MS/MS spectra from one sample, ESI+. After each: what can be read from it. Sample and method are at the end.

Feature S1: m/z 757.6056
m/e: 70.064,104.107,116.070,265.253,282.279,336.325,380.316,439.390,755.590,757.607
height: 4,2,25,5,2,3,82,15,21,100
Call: Small ions: 116.070 C5H10NO2+, 70.064 C4H8N+. RT = 20.3 min

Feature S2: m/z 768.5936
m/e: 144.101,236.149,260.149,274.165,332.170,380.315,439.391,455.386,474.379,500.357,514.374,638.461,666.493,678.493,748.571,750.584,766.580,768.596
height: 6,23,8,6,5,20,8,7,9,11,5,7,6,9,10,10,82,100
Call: Neutral losses: H2O to 750.584. RT = 20.3 min

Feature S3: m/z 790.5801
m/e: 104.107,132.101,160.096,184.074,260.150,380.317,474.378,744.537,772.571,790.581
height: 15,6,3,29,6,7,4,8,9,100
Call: Neutral losses: H2O to 772.571, C2H6O to 744.537. Small ions: 104.107 C5H14NO+. Often a marker: 104.107 (choline); isomers are possible. RT = 20.3 min

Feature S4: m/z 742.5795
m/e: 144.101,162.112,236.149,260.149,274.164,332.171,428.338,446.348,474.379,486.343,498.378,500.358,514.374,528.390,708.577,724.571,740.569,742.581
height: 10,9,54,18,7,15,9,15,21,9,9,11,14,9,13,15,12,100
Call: Neutral losses: H2O to 724.571. Tentative formulas, best first: C42H80NO9+ (100% of fragment height). Top candidate: [M+H]+ of C42H79NO9. Assuming C42H80NO9+: assigned ions: 724.571 C42H78NO8+, 528.390 C29H54NO7+, 514.374 C28H52NO7+, 500.358 C27H50NO7+, 498.378 C28H52NO6+, 486.343 C26H48NO7+, 474.379 C26H52NO6+, 446.348 C24H48NO6+, 428.338 C24H46NO5+, 332.171 C15H26NO7+, 274.164 C13H24NO5+, 260.149 C12H22NO5+, 236.149 C10H22NO5+, 162.112 C7H16NO3+, 144.101 C7H14NO2+. RT = 20.3 min

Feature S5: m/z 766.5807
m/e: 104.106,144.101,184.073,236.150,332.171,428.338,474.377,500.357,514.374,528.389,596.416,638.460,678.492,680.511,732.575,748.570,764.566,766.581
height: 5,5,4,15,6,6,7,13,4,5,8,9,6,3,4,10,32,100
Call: Neutral losses: H2O to 748.570. Small ions: 104.106 C5H14NO+. RT = 20.3 min

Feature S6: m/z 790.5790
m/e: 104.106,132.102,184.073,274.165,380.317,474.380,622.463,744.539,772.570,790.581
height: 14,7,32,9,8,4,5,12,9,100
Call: Neutral losses: H2O to 772.570, C2H6O to 744.539. Small ions: 104.106 C5H14NO+. Often a marker: 104.106 (choline); isomers are possible. RT = 20.3 min

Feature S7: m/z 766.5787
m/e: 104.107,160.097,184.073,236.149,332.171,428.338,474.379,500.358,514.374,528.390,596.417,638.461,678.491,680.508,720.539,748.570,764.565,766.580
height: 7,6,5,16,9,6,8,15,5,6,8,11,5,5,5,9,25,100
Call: Neutral losses: H2O to 748.570, C2H6O to 720.539. Small ions: 160.097 C7H14NO3+, 104.107 C5H14NO+. Often a marker: 104.107 (choline); isomers are possible. RT = 20.3 min

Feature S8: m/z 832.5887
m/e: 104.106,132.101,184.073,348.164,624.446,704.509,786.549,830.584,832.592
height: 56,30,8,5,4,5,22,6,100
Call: Neutral losses: C2H6O to 786.549. Small ions: 104.106 C5H14NO+. Often a marker: 104.106 (choline); isomers are possible. RT = 20.3 min

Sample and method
Organism: Dichothrix
MS platform: impact II
Preparation in this study: Organic extracts (MeOH; BuOH and EtOAc fractions of Dichothrix) analyzed by LC-MS/MS on a Bruker impact II.
Extract: butanol
Dataset: Sea Urchin Feeding studies
MassIVE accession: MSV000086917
